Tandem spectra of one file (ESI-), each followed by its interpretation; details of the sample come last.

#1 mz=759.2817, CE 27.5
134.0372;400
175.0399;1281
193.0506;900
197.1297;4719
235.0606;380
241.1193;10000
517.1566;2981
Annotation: Ranked ion formulas (unconfirmed): C33H47N2O18- 0.23. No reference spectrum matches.

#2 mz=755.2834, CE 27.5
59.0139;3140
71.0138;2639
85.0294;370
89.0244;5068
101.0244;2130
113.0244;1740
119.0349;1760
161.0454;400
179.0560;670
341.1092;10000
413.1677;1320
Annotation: Low-mass fragments fit 113.0244 C5H5O3-, 101.0244 C4H5O3-, 89.0244 C3H5O3-, 71.0138 C3H3O2-, 59.0139 C2H3O2-. Ranked ion formulas (unconfirmed): C29H47N4O19- 0.40; C39H48O13P- 0.28. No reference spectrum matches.

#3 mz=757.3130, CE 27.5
57.0345;1670 = C3H5O-
59.0138;2070 = C2H3O2-
71.0136;930 = C3H3O2-
83.0137;10000 = C4H3O2-
85.0290;380
99.0449;1300 = C5H7O2-
101.0242;1860 = C4H5O3-
113.0244;440 = C5H5O3-
125.0242;870 = C6H5O3-
161.0457;1949 = C6H9O5-
235.1184;1350 = C10H19O6-
251.1139;1790 = C10H19O7-
319.1393;2300 = C14H23O8-
335.1344;2759 = C14H23O9-
361.1490;360
377.1456;480 = C16H25O10-
577.1194;360
613.2689;360
757.3160;8740 = precursor
Annotation: Tentative composition C32H53O20-.

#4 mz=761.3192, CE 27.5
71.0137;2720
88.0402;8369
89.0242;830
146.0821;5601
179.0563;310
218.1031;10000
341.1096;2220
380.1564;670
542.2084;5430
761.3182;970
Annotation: Low-mass fragments fit 146.0821 C6H12NO3-, 89.0242 C3H5O3-, 88.0402 C3H6NO2-, 71.0137 C3H3O2-. No formula scored well. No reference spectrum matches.

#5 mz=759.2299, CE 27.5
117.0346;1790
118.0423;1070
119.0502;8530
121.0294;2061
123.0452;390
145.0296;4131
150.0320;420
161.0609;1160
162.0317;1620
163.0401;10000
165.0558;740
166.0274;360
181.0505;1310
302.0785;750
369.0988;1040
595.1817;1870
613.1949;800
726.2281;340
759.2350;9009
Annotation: Ranked ion formulas (unconfirmed): C40H39O15- 0.49. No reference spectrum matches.

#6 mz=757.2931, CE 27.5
59.0138;630 = C2H3O2-
71.0138;490 = C3H3O2-
75.0088;890 = C2H3O3-
85.0295;990 = C4H5O2-
95.0139;380
99.0087;460 = C4H3O3-
113.0244;1440 = C5H5O3-
121.0295;5479 = C7H5O2-
231.0514;400 = C9H11O7-
249.0617;3440 = C9H13O8-
371.0986;10000 = C16H19O10-
Annotation: Tentative composition C35H49O18-.

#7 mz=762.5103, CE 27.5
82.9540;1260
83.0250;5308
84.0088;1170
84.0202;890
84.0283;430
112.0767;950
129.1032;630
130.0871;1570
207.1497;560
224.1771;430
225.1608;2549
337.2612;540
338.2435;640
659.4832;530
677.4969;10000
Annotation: Low-mass fragments fit 129.1032 C6H13N2O-, 112.0767 C6H10NO-, 84.0088 C3H2NO2-, 83.0250 C3H3N2O-. No formula scored well. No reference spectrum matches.

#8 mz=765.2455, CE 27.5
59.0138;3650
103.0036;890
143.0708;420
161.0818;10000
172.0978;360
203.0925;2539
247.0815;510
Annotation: Low-mass fragments fit 103.0036 C3H3O4-, 59.0138 C2H3O2-. No formula scored well. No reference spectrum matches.

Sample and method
Species named by the depositors: Oryza sativa
Instrument: Q Exactive
Study: Reference metabolome of Oryza sativa, several tissues, redundant spectra removed
